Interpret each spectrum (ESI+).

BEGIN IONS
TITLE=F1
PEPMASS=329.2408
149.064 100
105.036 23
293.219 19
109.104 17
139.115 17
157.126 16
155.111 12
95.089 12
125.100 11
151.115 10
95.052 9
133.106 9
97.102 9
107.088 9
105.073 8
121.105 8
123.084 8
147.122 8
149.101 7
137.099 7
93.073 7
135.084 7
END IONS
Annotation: Precursor loses 2 H2O to 293.219. By mass alone: 97.102 C7H13+. Eluted at 302 s.

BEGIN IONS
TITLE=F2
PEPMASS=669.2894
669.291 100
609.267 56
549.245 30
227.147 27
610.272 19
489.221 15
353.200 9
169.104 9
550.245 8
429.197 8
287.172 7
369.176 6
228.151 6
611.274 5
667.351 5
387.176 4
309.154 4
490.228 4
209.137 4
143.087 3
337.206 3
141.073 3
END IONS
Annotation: Precursor loses C2H4O2 to 609.267, C6H12O6 to 489.221. Eluted at 318 s.

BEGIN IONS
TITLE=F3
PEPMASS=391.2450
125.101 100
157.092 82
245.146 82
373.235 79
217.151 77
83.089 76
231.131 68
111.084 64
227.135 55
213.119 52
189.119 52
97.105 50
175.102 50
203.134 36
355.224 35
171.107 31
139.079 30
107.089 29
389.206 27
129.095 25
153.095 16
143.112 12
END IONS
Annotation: Tentative composition C21H36NaO5+. Another ion of the same compound would help confirm this. Some main peaks are unassigned, so the spectrum may be mixed. Eluted at 266 s.

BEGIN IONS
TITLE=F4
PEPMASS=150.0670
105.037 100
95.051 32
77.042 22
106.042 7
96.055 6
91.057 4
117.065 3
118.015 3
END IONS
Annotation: Tentative composition C7H8N3O+. A better scan would help confirm this. Some main peaks are unassigned, so the spectrum may be mixed. Eluted at 174 s.

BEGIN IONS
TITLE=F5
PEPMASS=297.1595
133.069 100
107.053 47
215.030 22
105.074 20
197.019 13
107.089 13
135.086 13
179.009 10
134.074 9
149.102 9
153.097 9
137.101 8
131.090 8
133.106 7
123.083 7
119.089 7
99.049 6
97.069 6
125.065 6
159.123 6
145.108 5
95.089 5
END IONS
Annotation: Tentative composition C18H21N2O2+. A better scan would help confirm this. Some main peaks are unassigned, so the spectrum may be mixed. Eluted at 221 s.

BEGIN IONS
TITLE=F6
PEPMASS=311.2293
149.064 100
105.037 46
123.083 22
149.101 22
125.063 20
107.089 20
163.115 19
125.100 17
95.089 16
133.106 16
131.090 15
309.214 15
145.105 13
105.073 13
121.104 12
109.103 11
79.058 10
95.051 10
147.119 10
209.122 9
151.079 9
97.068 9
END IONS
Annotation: By mass alone: 109.103 C8H13+, 95.051 C6H7O+. Eluted at 296 s.

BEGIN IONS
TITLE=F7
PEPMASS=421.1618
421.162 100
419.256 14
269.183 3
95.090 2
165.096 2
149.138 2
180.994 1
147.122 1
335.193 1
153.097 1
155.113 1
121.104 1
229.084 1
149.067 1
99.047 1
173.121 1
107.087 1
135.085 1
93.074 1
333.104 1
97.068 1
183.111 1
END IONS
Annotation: Tentative composition C23H26NaO6+. Another ion of the same compound would help confirm this. Eluted at 269 s.

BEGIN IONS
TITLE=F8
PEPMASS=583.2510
583.251 100 precursor
523.228 76 C32H31N2O5+ (CH4N2O lost)
463.205 51 C30H27N2O3+
581.373 36
580.369 31
403.182 28
267.165 25 C9H23N4O5+
524.231 19
201.131 17
464.209 15
143.089 13
343.159 12
125.099 11
581.270 10
219.143 9
261.154 9 C10H21N4O4+
227.133 9
139.077 8 C8H11O2+
347.191 8
159.120 7
321.178 7
283.135 7 C18H19O3+
END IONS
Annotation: Tentative composition C33H35N4O6+. A better scan would help confirm this. Eluted at 312 s.

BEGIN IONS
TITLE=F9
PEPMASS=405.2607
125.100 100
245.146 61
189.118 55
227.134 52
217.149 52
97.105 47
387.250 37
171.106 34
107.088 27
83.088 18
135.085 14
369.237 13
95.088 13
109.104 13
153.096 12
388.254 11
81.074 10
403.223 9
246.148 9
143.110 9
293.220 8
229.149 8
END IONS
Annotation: Precursor loses H2O to 387.250, 2 H2O to 369.237. Eluted at 284 s.

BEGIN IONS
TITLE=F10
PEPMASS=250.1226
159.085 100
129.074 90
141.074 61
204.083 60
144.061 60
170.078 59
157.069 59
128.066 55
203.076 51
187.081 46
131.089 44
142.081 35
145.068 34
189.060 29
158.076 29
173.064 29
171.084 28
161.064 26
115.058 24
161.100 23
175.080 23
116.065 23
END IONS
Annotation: Formula candidates: C9H20N3O3S+, score 0.17. Eluted at 196 s.

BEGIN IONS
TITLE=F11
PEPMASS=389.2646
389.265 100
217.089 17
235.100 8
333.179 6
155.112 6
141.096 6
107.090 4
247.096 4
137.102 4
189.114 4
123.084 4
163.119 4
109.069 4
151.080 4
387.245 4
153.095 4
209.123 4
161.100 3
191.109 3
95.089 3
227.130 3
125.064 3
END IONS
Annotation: Tentative composition C24H37O4+. A better scan would help confirm this. Eluted at 254 s.

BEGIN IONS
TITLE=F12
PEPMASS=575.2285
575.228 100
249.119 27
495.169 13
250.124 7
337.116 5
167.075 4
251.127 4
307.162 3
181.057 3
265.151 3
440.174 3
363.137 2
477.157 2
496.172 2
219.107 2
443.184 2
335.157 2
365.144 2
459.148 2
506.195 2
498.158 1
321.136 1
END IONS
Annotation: Tentative composition C31H36NaO9+. A better scan would help confirm this. Eluted at 197 s.

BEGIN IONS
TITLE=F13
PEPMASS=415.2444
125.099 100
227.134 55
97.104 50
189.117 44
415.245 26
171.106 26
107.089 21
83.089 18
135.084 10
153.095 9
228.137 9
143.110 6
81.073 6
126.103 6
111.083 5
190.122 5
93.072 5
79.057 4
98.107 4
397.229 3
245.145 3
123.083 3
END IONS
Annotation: Tentative composition C23H36NaO5+. Another ion of the same compound would help confirm this. Some main peaks are unassigned, so the spectrum may be mixed. Eluted at 294 s.

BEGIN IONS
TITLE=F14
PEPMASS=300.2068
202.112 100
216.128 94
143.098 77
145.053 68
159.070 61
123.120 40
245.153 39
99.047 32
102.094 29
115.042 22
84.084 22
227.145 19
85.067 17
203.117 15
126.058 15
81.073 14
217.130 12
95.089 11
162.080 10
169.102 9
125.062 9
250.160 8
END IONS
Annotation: By mass alone: 85.067 C5H9O+. Eluted at 172 s.

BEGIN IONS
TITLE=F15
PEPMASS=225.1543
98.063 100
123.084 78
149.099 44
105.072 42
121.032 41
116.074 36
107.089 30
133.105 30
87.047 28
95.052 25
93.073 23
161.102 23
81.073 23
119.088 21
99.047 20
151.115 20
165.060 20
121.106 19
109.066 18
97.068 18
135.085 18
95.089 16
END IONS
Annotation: Unknown. Eluted at 190 s.

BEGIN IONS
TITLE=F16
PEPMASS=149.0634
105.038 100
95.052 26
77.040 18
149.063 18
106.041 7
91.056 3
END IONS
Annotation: Formula candidates: C6H13O2S+, score 0.29. Eluted at 307 s.

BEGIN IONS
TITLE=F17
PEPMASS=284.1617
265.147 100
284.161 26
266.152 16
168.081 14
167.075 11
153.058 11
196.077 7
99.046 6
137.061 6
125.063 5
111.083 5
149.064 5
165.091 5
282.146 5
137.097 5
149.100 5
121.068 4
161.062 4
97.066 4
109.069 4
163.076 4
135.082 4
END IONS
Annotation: Formula candidates: C18H22NO2+, score 0.72. Top candidate: [M+H]+ of C18H21NO2. If C18H22NO2+: assigned ions: 196.077 C13H10NO+, 168.081 C12H10N+, 165.091 C10H13O2+, 137.097 C9H13O+, 137.061 C8H9O2+. Eluted at 167 s.

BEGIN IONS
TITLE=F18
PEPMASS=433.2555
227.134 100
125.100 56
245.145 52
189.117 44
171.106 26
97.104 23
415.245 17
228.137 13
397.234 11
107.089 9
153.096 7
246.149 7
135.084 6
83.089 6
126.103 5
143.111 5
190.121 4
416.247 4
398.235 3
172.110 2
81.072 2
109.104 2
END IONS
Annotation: Precursor loses H2O to 415.245, 2 H2O to 397.234. Eluted at 294 s.

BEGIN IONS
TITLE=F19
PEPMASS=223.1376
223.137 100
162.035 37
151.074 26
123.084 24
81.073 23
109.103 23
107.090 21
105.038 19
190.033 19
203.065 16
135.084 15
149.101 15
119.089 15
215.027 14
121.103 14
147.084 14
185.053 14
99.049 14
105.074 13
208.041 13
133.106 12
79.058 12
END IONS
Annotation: Not annotated. Eluted at 202 s.

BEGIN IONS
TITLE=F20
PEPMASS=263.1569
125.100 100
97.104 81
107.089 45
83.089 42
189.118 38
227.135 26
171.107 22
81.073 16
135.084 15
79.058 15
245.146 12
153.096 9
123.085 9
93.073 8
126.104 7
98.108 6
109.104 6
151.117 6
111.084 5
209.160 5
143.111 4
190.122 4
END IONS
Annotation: Precursor loses H2O to 245.146, 2 H2O to 227.135. Eluted at 206 s.

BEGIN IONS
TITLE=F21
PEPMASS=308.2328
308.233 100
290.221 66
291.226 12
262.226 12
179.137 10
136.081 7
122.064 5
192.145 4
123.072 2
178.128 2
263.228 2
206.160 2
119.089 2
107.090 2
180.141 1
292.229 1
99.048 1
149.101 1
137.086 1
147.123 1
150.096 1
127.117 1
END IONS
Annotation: Formula candidates: C17H30N3O2+, score 0.58. Top candidate: [M+H]+ of C17H29N3O2. If C17H30N3O2+: fragment formulas: 290.221 C17H28N3O+, 262.226 C16H28N3+. Precursor loses H2O to 290.221, CH2O2 to 262.226. Eluted at 255 s.

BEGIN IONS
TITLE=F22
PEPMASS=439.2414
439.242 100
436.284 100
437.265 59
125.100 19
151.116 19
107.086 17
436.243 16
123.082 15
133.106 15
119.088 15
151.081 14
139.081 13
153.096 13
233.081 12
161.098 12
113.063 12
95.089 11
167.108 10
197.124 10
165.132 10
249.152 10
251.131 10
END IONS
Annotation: By mass alone: 107.086 C8H11+. Eluted at 312 s.

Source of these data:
Sample origin: Homo sapiens
Acquired on: maXis
Preparation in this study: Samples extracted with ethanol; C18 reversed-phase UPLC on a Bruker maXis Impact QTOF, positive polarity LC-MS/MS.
Material: oral cavity swab
Clinical group: healthy late preterm infant
Method: C18 RP-UPLC maXis Impact positive mode
Tags: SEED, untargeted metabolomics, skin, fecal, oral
